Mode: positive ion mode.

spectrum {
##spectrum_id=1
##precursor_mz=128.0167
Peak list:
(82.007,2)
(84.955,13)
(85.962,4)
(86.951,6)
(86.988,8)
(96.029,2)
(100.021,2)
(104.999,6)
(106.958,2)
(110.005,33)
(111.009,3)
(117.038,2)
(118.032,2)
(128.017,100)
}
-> Assigned ions: 110.005 C5H4NS+, 100.021 C4H6NS+, 86.988 C3H3OS+. [M+H]+ of C5H5NOS; best candidate, uncertain: Pyrithione, On1ccccc1=S. Likely class: Pyridines and derivatives. Confidence 0.66. Eluted at 0.2 min.
Possible structures for C5H5NOS [M+H]+ (probability): Pyrithione, On1ccccc1=S: 66% | none of these: 34%

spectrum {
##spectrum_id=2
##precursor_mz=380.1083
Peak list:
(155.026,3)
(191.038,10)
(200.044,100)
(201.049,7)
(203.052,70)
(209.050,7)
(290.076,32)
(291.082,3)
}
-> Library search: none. Ranked ion formulas (unconfirmed): C17H22N3O3S2+, score 0.28; C19H17F3NO4+, score 0.22. Mass differences fit C6H12O6 to 200.044. Eluted at 0.2 min.

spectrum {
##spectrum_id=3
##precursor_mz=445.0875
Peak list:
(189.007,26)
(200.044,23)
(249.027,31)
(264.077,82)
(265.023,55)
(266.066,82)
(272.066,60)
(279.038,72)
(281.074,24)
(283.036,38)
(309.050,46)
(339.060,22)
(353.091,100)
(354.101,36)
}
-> Likely metal adduct ion. Confidence 0.86. Eluted at 0.2 min.

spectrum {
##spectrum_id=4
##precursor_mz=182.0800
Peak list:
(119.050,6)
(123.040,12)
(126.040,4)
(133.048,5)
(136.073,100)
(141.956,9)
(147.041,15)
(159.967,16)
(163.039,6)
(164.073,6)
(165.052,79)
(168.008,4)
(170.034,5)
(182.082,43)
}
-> The ion is C9H12NO3+. This scan alone may not settle the call. Eluted at 0.4 min.

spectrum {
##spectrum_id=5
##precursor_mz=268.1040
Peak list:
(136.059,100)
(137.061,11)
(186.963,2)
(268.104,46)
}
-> Likely formula C10H13N5O4 ([M+H]+, ion C10H14N5O4+). Likely class: Purine nucleosides. Confidence 0.73. Eluted at 0.4 min.
Possible structures for C10H13N5O4 [M+H]+ (probability): Adenosine, Nc1ncnc2c1ncn2C1OC(CO)C(O)C1O: 35% | 2-(6-aminopurin-9-yl)-5-methoxyoxolane-3,4-diol, COC1OC(n2cnc3c(N)ncnc32)C(O)C1O: 6% | none of these: 59%

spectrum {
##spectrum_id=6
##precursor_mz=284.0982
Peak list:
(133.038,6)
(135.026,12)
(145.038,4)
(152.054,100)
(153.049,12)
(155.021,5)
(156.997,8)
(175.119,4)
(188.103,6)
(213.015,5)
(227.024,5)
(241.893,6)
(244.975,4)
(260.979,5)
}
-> Likely formula C10H13N5O5 ([M+H]+, ion C10H14N5O5+). This scan alone may not settle the call. Confidence 0.77. Eluted at 0.4 min.

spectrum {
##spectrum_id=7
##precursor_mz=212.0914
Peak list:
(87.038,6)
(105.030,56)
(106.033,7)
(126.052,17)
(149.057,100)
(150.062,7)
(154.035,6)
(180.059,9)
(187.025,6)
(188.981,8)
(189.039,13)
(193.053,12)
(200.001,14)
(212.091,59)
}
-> Likely formula C10H10O4 ([M+NH4]+, ion C10H14NO4+). Much of the strong signal is not assigned to this ion. Eluted at 0.6 min.

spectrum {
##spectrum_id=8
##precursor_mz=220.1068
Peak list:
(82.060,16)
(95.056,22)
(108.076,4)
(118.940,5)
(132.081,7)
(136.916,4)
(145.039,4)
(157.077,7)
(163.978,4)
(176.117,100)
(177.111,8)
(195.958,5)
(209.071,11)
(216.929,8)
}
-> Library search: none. No formula scored well. Mass differences fit CO2 to 176.117. Small ions: 132.081 C9H10N+. Eluted at 0.7 min.

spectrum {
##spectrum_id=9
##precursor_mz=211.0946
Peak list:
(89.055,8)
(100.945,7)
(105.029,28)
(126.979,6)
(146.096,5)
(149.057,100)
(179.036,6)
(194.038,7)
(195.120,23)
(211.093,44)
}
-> The ion is C11H15O4+. This scan alone may not settle the call. Much of the strong signal is not assigned to this ion. Eluted at 0.9 min.

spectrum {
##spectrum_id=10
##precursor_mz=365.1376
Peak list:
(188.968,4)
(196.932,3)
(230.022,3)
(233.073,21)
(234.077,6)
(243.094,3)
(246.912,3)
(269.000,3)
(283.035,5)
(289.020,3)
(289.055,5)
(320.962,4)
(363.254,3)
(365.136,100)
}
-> Tentative composition C20H22NaO5+. This ion alone may not settle the call. Eluted at 1.1 min.

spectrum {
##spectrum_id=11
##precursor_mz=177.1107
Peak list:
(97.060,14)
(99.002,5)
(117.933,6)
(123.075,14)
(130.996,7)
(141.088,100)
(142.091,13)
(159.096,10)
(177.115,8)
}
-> The ion is C8H17O4+. This scan alone may not settle the call. Eluted at 1.1 min.

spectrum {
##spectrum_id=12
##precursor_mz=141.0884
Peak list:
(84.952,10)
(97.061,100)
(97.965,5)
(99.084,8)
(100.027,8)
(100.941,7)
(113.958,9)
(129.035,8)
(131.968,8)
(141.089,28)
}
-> Tentative composition C6H14NaO2+. This scan alone may not settle the call. Confidence 0.77. Eluted at 1.1 min.
Possible structures for C6H14O2 [M+Na]+ (probability): 2-Butoxyethanol, CCCCOCCO: 15% | none of these: 85%

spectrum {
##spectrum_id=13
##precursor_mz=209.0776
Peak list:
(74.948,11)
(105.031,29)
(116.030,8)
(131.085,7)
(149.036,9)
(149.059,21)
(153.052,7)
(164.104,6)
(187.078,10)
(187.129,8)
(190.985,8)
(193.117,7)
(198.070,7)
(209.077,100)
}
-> Tentative composition C9H14NaO4+. This scan alone may not settle the call. Eluted at 1.2 min.

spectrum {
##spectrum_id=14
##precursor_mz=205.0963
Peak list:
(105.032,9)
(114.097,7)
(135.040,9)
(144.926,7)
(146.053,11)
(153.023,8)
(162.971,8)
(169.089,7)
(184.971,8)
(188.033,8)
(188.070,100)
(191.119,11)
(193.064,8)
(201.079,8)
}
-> Peaks explained: 188.070 C11H10NO2+, 105.032 C7H5O+. Tentative composition C11H13N2O2+. Confidence 0.69. Eluted at 1.3 min.

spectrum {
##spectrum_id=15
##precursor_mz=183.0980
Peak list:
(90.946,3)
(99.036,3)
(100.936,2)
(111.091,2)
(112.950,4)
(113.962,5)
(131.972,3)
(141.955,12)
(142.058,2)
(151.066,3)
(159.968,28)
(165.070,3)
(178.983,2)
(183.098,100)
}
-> Likely inorganic or metal-containing ion. This scan alone may not settle the call. Confidence 0.78. Eluted at 1.5 min.

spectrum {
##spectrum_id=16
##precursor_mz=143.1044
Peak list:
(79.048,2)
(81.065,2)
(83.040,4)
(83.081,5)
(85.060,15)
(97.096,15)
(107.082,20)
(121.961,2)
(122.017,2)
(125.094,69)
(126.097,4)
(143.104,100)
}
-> Tentative composition C6H16NaO2+. This ion alone may not settle the call. Confidence 0.85. Eluted at 1.5 min.

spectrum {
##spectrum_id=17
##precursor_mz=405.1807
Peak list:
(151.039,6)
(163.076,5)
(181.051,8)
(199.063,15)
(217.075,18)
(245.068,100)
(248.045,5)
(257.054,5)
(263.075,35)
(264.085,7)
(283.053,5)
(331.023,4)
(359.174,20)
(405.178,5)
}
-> Tentative composition C24H25N2O4+. This scan alone may not settle the call. Confidence 0.76. Eluted at 1.5 min.

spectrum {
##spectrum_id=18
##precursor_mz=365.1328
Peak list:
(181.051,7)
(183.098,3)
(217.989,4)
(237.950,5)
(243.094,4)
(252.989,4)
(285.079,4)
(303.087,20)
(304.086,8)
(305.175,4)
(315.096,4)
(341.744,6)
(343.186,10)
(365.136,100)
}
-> Tentative composition C20H22NaO5+. This ion alone may not settle the call. Eluted at 1.7 min.

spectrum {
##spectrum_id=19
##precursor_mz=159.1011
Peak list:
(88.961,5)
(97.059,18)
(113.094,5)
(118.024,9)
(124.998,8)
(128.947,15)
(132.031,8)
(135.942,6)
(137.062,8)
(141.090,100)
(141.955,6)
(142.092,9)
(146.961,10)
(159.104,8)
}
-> Likely formula C8H14O3 ([M+H]+, ion C8H15O3+). This scan alone may not settle the call. Confidence 0.92. Eluted at 1.8 min.

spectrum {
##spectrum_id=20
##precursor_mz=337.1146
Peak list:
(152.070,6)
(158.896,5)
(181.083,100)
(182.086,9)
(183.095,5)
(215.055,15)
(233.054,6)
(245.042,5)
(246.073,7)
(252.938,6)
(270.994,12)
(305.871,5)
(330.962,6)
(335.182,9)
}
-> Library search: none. Ranked ion formulas (unconfirmed): C14H17N4O6+, score 0.14. Eluted at 1.8 min.

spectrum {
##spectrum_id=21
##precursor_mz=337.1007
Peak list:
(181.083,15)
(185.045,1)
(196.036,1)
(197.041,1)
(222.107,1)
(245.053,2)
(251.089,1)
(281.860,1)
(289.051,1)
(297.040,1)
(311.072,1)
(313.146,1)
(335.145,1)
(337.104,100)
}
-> Tentative composition C18H18NaO5+. This ion alone may not settle the call. Eluted at 1.8 min.

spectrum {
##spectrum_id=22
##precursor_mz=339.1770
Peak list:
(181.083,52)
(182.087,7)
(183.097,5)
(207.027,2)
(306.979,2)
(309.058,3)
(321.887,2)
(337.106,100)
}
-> Tentative composition C16H28NaO6+. Much of the strong signal is not assigned to this ion. Eluted at 1.8 min.

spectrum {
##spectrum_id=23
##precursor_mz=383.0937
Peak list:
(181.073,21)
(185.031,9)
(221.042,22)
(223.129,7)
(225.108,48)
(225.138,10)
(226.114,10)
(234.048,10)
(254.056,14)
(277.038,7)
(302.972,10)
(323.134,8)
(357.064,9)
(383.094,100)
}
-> Tentative composition C15H20NaO10+. This scan alone may not settle the call. Eluted at 1.8 min.

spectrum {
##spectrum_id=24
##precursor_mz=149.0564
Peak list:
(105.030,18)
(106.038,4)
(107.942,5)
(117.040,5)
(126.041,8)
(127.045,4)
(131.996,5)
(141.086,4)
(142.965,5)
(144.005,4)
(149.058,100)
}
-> Tentative composition C7H10NaO2+. This scan alone may not settle the call. Eluted at 1.8 min.

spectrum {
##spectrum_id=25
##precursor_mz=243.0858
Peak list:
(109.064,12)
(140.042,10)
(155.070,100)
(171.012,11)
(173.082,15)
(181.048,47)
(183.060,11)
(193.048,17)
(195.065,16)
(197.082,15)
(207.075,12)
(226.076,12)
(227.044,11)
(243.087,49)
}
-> Fragments: 195.065 C10H11O4+, 193.048 C10H9O4+, 181.048 C9H9O4+, 155.070 C8H11O3+. Tentative composition C11H15O6+. Confidence 0.89. Eluted at 1.9 min.
Possible structures for C11H14O6 [M+H]+ (probability): 2,3-dihydroxy-1-(4-hydroxy-3,5-dimethoxyphenyl)propan-1-one, COc1cc(C(=O)C(O)CO)cc(OC)c1O: 20% | none of these: 80%

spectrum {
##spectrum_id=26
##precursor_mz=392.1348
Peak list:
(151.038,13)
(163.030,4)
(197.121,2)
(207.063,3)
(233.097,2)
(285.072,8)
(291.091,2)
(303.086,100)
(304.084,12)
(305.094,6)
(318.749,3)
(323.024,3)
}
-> Tentative composition C19H22NO8+. This scan alone may not settle the call. Confidence 0.76. Eluted at 2.1 min.

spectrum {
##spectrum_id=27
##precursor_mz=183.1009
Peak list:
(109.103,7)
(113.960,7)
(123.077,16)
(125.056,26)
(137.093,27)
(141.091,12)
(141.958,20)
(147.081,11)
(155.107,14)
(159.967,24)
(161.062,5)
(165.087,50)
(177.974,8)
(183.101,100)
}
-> Peaks explained: 155.107 C9H15O2+, 147.081 C10H11O+, 141.091 C8H13O2+. Tentative composition C10H15O3+. Eluted at 2.1 min.

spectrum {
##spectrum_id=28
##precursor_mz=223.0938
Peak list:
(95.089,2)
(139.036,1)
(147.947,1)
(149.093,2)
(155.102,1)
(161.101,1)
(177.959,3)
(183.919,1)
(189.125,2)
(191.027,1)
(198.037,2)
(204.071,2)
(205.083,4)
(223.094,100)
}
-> The ion is C10H16NaO4+. This scan alone may not settle the call. Eluted at 2.1 min.

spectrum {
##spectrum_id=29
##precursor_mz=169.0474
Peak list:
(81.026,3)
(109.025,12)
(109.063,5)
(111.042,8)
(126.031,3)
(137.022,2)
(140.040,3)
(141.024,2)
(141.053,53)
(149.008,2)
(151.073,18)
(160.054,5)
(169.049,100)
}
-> [M+H]+ of C8H8O4; best candidate, uncertain: 2,6-Dimethoxyquinone, COC1=CC(=O)C=C(OC)C1=O. Likely class: Organooxygen compounds. This scan alone may not settle the call. Confidence 0.66. Eluted at 2.1 min.
Possible structures for C8H8O4 [M+H]+ (probability): 2,6-Dimethoxyquinone, COC1=CC(=O)C=C(OC)C1=O: 66% | 2,5-Dimethoxy-1,4-benzoquinone, COC1=CC(=O)C(OC)=CC1=O: 7% | 3,5-dimethoxycyclohexa-3,5-diene-1,2-dione, COC1=CC(=O)C(=O)C(OC)=C1: 3% | 4,5-dimethoxycyclohexa-3,5-diene-1,2-dione, COC1=CC(=O)C(=O)C=C1OC: 3% | none of these: 21%

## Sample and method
Source: Homo sapiens
Instrument: maXis
Material: skin
Clinical group: healthy
Data set: DrugMetabolism
